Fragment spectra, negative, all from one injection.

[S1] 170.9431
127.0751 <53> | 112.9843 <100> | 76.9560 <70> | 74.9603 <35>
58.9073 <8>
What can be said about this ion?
Likely inorganic or metal-containing ion. The spectrum may be mixed. Elutes at 31.2 min. CE 21.5.

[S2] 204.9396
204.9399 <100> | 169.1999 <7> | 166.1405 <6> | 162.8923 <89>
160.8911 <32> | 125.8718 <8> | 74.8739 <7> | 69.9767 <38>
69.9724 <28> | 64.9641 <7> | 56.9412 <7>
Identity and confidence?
Likely inorganic or metal-containing ion. A better scan would help confirm this. Elutes at 31.2 min. CE 21.5.

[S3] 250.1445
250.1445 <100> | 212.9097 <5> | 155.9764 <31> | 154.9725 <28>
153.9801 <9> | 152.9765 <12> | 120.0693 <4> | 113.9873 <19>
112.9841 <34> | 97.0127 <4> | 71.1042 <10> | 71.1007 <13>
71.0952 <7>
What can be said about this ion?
Likely inorganic or metal-containing ion. The spectrum may be mixed. Elutes at 31.3 min. CE 21.5.

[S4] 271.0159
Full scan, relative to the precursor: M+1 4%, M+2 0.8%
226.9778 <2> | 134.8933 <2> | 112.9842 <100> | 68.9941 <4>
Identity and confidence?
Likely inorganic or metal-containing ion. Elutes at 31.3 min. CE 21.5.

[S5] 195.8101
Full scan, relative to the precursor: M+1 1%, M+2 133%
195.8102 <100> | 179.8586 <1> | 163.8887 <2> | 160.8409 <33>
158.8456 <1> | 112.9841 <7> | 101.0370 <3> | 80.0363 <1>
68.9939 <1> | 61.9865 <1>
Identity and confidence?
Likely inorganic or metal-containing ion. Elutes at 31.3 min. CE 21.5.

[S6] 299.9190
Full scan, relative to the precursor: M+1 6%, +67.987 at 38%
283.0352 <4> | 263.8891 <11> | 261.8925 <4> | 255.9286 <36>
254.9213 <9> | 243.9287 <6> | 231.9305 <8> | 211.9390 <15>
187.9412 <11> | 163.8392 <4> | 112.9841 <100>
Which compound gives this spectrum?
Likely inorganic or metal-containing ion. Elutes at 31.3 min. CE 21.5.

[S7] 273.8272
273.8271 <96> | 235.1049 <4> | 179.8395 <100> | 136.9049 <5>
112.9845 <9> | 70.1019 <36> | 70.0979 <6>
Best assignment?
Likely inorganic or metal-containing ion. A better scan would help confirm this. Elutes at 31.3 min. CE 21.5.

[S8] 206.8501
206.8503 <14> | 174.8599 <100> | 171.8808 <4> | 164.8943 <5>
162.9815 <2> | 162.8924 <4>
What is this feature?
Likely inorganic or metal-containing ion. Elutes at 31.3 min. CE 21.5.

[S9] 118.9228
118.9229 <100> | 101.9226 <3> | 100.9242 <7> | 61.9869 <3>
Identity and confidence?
Likely inorganic or metal-containing ion. A better scan would help confirm this. Elutes at 31.3 min. CE 21.5.

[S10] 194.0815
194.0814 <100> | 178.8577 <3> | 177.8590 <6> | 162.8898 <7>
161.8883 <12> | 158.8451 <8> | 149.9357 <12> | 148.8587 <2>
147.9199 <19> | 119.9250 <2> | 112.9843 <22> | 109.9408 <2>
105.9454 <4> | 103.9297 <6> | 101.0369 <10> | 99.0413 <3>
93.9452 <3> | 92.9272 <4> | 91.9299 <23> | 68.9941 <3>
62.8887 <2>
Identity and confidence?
Likely inorganic or metal-containing ion. A better scan would help confirm this. The spectrum may be mixed. Elutes at 31.3 min. CE 21.5.

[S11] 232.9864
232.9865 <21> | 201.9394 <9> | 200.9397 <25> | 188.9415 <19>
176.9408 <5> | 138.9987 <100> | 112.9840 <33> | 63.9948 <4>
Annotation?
Likely inorganic or metal-containing ion. The spectrum may be mixed. Elutes at 31.3 min. CE 21.5.

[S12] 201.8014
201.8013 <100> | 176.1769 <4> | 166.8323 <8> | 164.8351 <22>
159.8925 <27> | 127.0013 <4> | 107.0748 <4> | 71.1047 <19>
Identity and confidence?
Likely inorganic or metal-containing ion. The spectrum may be mixed. Elutes at 31.3 min. CE 21.5.

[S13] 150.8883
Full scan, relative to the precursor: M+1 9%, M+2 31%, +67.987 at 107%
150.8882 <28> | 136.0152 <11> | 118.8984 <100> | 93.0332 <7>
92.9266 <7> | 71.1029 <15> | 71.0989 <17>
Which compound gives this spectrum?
Likely inorganic or metal-containing ion. A better scan would help confirm this. Elutes at 31.3 min. CE 21.5.

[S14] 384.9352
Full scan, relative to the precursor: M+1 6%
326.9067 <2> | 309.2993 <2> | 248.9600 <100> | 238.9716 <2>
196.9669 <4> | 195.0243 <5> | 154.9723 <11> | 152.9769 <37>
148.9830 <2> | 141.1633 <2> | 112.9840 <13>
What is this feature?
Likely inorganic or metal-containing ion. Elutes at 31.3 min. CE 21.5.

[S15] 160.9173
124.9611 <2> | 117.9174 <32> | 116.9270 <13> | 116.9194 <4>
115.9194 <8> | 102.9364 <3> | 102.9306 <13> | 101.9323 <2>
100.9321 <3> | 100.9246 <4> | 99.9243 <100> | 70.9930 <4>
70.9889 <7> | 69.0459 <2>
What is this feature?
Likely inorganic or metal-containing ion. The spectrum may be mixed. Elutes at 31.3 min. CE 21.5.

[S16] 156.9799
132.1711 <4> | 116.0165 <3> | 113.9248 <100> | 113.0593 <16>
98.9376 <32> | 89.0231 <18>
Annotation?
Likely inorganic or metal-containing ion. Elutes at 31.3 min. CE 21.5.

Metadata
Sample origin: Solanum lycopersicum
Acquired on: Thermo Q Exactive Plus Orbitrap
Study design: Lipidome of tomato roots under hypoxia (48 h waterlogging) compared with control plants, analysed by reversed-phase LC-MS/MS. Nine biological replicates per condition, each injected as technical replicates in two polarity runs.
Method: C30 reversed phase, negative mode
Treatment: control (no waterlogging)
Extract: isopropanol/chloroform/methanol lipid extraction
Strain: Moneymaker
Material: roots
Project: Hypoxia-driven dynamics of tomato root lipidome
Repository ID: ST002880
